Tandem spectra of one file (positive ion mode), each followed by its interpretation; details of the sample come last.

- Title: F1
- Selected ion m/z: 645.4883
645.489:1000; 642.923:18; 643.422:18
Ion formula probably C34H70NaO9+. Another ion of the same compound would help confirm this. Retention time: 11.1 min.

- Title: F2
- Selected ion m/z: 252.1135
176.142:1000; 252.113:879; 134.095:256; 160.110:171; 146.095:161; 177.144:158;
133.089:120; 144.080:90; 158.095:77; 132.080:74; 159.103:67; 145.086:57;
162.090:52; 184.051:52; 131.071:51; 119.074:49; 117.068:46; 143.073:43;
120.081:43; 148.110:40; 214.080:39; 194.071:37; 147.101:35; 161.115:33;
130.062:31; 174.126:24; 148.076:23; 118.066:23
Candidate ion formulas, none certain: C14H19ClNO+ (77% of fragment height). Retention time: 14.2 min.

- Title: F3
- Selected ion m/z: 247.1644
124.086:1000 <C6H10N3+>; 148.085:324 <C8H10N3+ (loss of C4H9N3)>; 165.111:121; 107.059:77 <C6H7N2+>; 125.087:67; 149.088:39;
189.110:27; 166.115:21
Ion formula probably C12H19N6+. Retention time: 14.2 min.

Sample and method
Organism listed for the study: Homo sapiens
MS platform: maXis
Run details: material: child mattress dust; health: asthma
Data set: Mattress Dust
